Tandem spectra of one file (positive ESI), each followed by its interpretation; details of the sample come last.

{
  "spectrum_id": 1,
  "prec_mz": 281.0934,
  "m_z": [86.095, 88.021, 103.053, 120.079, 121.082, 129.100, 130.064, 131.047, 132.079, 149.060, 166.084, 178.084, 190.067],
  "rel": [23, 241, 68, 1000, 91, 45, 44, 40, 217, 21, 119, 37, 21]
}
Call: Likely 3-phenyl-2-(1,3-thiazolidine-4-carbonylamino)propanoic acid, O=C(O)C(Cc1ccccc1)NC(=O)C1CSCN1 or a close isomer (C13H16N2O3S, [M+H]+). Likely class: Carboxylic acids and derivatives. RT 2.8 min.
Possible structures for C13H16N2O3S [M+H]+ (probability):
- 3-phenyl-2-(1,3-thiazolidine-4-carbonylamino)propanoic acid, O=C(O)C(Cc1ccccc1)NC(=O)C1CSCN1: 72%
- none of these: 28%
Annotated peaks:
- 166.084 C9H12NO2+
- 132.079 C9H10N+
- 130.064 C9H8N+
- 103.053 C8H7+
- 88.021 C3H6NS+

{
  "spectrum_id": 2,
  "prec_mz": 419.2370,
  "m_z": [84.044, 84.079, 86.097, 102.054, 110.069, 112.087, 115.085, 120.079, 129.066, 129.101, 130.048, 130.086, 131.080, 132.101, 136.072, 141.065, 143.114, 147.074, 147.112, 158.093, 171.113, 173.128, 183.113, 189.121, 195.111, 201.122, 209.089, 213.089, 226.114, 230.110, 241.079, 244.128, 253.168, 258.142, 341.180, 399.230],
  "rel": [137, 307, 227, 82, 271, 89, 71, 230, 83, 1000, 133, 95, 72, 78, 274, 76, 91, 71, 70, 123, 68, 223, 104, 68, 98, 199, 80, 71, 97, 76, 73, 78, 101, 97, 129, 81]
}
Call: Fragments with one fitting formula: 147.074 C5H11N2O3+, 132.101 C6H14NO2+, 131.080 C5H11N2O2+, 115.085 C5H11N2O+, 102.054 C4H8NO2+, 84.079 C5H10N+, 84.044 C4H6NO+. Commonly read as 84.079 (lysine or pipecolate immonium), though other structures fit. Formula candidates: C19H35N2O8+ (score 0.09, explains 77%). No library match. RT 2.8 min.

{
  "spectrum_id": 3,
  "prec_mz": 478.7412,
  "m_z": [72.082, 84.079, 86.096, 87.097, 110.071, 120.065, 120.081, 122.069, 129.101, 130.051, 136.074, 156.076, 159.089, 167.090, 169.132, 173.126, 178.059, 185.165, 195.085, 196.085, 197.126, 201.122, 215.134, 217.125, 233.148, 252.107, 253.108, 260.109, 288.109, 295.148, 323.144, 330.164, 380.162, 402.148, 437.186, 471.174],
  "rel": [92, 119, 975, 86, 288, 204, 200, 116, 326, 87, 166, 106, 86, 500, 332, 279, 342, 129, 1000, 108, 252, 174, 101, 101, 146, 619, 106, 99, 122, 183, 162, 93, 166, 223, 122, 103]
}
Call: Fragments with one fitting formula: 122.069 C6H8N3+, 120.065 C4H10NO3+, 86.096 C5H12N+. Commonly read as 86.096 (leucine or isoleucine immonium), though other structures fit. No formula scored well. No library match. RT 2.8 min.

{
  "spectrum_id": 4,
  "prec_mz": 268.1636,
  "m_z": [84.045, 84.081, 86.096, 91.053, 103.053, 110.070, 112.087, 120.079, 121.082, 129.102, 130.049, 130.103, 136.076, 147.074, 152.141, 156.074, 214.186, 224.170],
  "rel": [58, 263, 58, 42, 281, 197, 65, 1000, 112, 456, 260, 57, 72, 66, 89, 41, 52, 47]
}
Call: Formula candidates: C13H22N3O3+ (score 0.76, explains 66%). Assuming C13H22N3O3+: main product ions: 152.141 C10H18N+, 147.074 C5H11N2O3+, 130.049 C5H8NO3+, 110.070 C5H8N3+, 103.053 C8H7+, 91.053 C7H7+, 86.096 C5H12N+. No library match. RT 2.8 min.

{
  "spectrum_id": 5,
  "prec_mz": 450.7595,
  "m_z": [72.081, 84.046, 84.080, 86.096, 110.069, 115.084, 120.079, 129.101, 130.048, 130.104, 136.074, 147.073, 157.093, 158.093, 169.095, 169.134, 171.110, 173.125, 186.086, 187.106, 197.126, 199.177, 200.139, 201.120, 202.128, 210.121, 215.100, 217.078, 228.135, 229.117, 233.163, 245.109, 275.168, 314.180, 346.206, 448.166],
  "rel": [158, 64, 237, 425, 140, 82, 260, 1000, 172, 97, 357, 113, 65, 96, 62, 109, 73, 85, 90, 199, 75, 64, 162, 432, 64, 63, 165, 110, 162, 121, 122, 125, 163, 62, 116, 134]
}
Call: Fragments with one fitting formula: 130.048 C5H8NO3+, 86.096 C5H12N+, 84.080 C5H10N+, 72.081 C4H10N+. Commonly read as 86.096 (leucine or isoleucine immonium), 84.080 (lysine or pipecolate immonium), though other structures fit. No formula scored well. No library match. RT 2.8 min.

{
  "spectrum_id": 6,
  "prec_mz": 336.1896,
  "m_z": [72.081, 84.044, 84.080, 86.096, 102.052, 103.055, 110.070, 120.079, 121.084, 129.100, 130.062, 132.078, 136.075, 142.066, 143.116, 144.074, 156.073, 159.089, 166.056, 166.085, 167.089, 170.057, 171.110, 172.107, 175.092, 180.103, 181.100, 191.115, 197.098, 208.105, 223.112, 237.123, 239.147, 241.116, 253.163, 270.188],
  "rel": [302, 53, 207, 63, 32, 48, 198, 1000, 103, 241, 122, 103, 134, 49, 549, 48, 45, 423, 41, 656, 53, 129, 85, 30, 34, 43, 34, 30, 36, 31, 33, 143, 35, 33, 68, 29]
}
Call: [M+H]+ of C17H25N3O4; a weak lead is Ala-Val-Phe, CC(N)C(=O)NC(C(=O)NC(Cc1ccccc1)C(=O)O)C(C)C or something close to it. RT 2.9 min.
Possible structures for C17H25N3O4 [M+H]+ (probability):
- Gly-Leu-Phe, CC(C)CC(NC(=O)CN)C(=O)NC(Cc1ccccc1)C(=O)O: 14%
- Ala-Val-Phe, CC(N)C(=O)NC(C(=O)NC(Cc1ccccc1)C(=O)O)C(C)C: 6%
- Val-Ala-Phe, CC(NC(=O)C(N)C(C)C)C(=O)NC(Cc1ccccc1)C(=O)O: 6%
- Leu-Gly-Phe, CC(C)CC(N)C(=O)NCC(=O)NC(Cc1ccccc1)C(=O)O: 3%
- none of these: 71%
Annotated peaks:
- 237.123 C15H15N3+•
- 171.110 C8H15N2O2+
- 170.057 C11H8NO+
- 166.085 C9H12NO2+
- 143.116 C7H15N2O+
- 136.075 C8H10NO+
- 132.078 C9H10N+
- 110.070 C5H8N3+
- 86.096 C5H12N+
- 84.080 C5H10N+
- 84.044 C4H6NO+

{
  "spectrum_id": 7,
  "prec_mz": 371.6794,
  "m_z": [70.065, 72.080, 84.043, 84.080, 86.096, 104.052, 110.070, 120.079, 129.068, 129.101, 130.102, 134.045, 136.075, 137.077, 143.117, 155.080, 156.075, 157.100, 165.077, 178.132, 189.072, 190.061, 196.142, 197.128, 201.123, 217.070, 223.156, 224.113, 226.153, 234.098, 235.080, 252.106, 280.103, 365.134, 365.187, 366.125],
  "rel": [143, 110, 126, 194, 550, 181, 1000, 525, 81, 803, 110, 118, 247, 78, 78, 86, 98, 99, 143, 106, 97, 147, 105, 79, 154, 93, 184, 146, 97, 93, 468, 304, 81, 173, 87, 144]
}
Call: Fragments with one fitting formula: 157.100 C12H13+, 156.075 C6H10N3O2+, 143.117 C7H15N2O+, 136.075 C8H10NO+, 129.068 C10H9+, 110.070 C5H8N3+, 86.096 C5H12N+, 84.080 C5H10N+, 84.043 C4H6NO+, 72.080 C4H10N+, 70.065 C4H8N+. Commonly read as 136.075 (tyrosine immonium), 110.070 (histidine immonium), 86.096 (leucine or isoleucine immonium), though other structures fit. No formula scored well. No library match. RT 2.9 min.

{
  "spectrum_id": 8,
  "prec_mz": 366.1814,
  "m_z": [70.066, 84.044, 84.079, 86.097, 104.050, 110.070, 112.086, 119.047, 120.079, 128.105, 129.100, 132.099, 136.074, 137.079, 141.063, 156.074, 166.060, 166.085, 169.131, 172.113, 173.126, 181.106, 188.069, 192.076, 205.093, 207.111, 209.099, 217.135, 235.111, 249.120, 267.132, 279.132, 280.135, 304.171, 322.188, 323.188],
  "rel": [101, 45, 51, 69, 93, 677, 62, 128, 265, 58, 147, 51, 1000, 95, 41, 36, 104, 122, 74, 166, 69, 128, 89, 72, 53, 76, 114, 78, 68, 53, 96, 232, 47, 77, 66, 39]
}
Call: Fragments with one fitting formula: 86.097 C5H12N+, 84.079 C5H10N+. No formula scored well. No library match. RT 2.9 min.

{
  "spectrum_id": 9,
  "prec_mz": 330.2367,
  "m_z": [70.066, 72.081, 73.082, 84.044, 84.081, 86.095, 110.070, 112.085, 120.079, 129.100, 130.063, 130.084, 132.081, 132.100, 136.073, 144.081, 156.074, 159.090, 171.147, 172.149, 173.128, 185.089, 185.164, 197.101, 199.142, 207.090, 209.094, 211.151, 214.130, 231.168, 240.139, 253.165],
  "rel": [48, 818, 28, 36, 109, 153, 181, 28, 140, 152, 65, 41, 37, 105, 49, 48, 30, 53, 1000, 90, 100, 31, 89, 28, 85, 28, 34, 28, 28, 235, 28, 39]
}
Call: Likely formula C16H31N3O4 ([M+H]+, ion C16H32N3O4+). RT 2.9 min.
Possible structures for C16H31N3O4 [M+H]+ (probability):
- Val-Val-Leu, CC(C)CC(NC(=O)C(NC(=O)C(N)C(C)C)C(C)C)C(=O)O: 29%
- Val-Val-Ile, CCC(C)C(NC(=O)C(NC(=O)C(N)C(C)C)C(C)C)C(=O)O: 18%
- none of these: 53%
Annotated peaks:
- 231.168 C11H23N2O3+ loss of C5H9NO
- 199.142 C10H19N2O2+
- 185.164 C10H21N2O+
- 171.147 C9H19N2O+
- 159.090 C10H11N2+
- 136.073 C8H10NO+
- 132.100 C6H14NO2+
- 130.063 C9H8N+
- 110.070 C5H8N3+
- 86.095 C5H12N+
- 84.081 C5H10N+
- 72.081 C4H10N+

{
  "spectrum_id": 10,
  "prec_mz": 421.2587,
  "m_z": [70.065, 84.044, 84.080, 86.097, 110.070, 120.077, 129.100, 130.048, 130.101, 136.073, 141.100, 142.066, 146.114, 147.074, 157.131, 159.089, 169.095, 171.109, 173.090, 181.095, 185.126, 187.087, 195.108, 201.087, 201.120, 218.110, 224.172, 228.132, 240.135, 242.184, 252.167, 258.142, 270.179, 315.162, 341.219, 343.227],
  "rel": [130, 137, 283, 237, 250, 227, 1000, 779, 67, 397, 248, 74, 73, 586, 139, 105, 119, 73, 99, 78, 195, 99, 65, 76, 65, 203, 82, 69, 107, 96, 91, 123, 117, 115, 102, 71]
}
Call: Fragments with one fitting formula: 147.074 C5H11N2O3+, 130.048 C5H8NO3+, 84.080 C5H10N+, 84.044 C4H6NO+, 70.065 C4H8N+. Commonly read as 84.080 (lysine or pipecolate immonium), though other structures fit. No formula scored well. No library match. RT 2.9 min.

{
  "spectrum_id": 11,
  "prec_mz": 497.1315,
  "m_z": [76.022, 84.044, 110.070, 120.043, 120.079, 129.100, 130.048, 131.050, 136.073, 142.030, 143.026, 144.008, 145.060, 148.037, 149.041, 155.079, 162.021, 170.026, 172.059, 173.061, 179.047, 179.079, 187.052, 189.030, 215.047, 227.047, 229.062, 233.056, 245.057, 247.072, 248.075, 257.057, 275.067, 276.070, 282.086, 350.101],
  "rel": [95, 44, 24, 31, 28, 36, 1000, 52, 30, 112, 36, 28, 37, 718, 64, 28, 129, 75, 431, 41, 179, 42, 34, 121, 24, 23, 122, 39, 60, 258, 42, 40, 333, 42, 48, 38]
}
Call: Likely formula C20H24N4O9S ([M+H]+, ion C20H25N4O9S+). RT 3.0 min.
Possible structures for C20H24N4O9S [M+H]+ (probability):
- CC(=O)NC(CCC(=O)NC(CSC(=O)c1ccccc1NC=O)C(=O)NCC(=O)O)C(=O)O (in silico): 10%
- none of these: 90%
Annotated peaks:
- 282.086 C12H16N3O3S+
- 179.079 C9H11N2O2+
- 172.059 C7H10NO4+
- 170.026 C7H8NO2S+
- 162.021 C5H8NO3S+
- 148.037 C8H6NO2+
- 142.030 C6H8NOS+
- 130.048 C5H8NO3+
- 84.044 C4H6NO+
- 76.022 C2H6NS+

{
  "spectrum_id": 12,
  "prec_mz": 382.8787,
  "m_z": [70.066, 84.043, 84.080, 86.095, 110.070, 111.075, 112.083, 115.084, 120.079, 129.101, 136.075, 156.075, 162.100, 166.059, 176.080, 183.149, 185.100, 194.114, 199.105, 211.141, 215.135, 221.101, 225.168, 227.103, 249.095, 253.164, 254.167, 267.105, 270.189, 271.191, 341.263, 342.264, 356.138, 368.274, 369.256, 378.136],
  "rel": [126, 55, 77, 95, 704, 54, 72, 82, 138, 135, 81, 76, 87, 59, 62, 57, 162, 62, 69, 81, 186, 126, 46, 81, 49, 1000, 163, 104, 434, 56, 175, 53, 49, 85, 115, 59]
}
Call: Fragments with one fitting formula: 162.100 C9H12N3+, 136.075 C8H10NO+, 86.095 C5H12N+, 84.080 C5H10N+, 84.043 C4H6NO+. No formula scored well. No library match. RT 3.0 min.

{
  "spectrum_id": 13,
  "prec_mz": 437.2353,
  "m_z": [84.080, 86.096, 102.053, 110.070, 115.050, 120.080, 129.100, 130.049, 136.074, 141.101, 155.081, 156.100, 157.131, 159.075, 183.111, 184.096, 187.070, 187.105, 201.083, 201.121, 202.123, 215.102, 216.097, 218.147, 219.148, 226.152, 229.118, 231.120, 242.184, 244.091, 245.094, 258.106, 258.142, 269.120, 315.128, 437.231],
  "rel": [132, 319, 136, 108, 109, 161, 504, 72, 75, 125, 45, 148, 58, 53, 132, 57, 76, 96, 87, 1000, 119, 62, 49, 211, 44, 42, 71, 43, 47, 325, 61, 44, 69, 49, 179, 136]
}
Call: Fragments with one fitting formula: 141.101 C7H13N2O+, 130.049 C5H8NO3+, 102.053 C4H8NO2+, 86.096 C5H12N+, 84.080 C5H10N+. Commonly read as 86.096 (leucine or isoleucine immonium), though other structures fit. No formula scored well. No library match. RT 3.0 min.

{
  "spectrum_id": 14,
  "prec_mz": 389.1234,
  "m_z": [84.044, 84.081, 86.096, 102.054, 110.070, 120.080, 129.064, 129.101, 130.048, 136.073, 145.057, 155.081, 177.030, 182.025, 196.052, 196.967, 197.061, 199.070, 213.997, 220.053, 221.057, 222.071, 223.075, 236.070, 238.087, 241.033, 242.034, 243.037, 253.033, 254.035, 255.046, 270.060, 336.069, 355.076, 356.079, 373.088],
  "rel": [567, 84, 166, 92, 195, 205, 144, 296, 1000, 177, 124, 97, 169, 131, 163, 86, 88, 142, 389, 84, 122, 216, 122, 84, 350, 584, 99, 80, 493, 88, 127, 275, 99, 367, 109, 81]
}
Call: Fragments with one fitting formula: 130.048 C5H8NO3+, 102.054 C4H8NO2+, 86.096 C5H12N+, 84.081 C5H10N+, 84.044 C4H6NO+. Commonly read as 86.096 (leucine or isoleucine immonium), 84.044 (glutamate or glutamine fragment), though other structures fit. No formula scored well. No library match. RT 3.0 min.

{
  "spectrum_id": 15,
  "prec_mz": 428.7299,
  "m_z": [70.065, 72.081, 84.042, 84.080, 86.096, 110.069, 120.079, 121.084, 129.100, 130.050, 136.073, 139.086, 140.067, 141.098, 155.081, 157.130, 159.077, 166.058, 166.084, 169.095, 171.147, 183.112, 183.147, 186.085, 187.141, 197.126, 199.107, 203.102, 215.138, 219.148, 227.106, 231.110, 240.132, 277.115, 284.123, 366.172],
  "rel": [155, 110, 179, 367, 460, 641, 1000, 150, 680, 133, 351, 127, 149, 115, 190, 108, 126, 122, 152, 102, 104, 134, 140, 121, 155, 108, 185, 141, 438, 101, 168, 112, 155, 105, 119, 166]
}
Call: Fragments with one fitting formula: 86.096 C5H12N+, 84.080 C5H10N+, 70.065 C4H8N+. Commonly read as 86.096 (leucine or isoleucine immonium), 84.080 (lysine or pipecolate immonium), 70.065 (proline immonium), though other structures fit. No formula scored well. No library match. RT 3.1 min.

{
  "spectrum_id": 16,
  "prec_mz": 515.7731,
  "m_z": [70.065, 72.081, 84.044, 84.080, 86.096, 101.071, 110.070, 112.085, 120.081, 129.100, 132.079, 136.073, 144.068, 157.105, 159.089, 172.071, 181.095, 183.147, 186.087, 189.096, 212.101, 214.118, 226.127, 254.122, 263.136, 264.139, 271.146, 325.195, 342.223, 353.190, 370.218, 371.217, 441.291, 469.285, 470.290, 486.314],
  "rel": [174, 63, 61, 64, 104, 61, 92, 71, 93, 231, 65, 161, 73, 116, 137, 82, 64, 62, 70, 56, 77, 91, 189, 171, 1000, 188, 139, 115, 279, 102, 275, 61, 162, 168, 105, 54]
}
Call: Fragments with one fitting formula: 132.079 C9H10N+, 112.085 C5H10N3+, 110.070 C5H8N3+, 86.096 C5H12N+, 84.080 C5H10N+, 84.044 C4H6NO+, 72.081 C4H10N+, 70.065 C4H8N+. Commonly read as 70.065 (proline immonium), though other structures fit. No formula scored well. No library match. RT 3.1 min.

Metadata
Organism or sample type: Mus musculus
MS platform: impact
Method: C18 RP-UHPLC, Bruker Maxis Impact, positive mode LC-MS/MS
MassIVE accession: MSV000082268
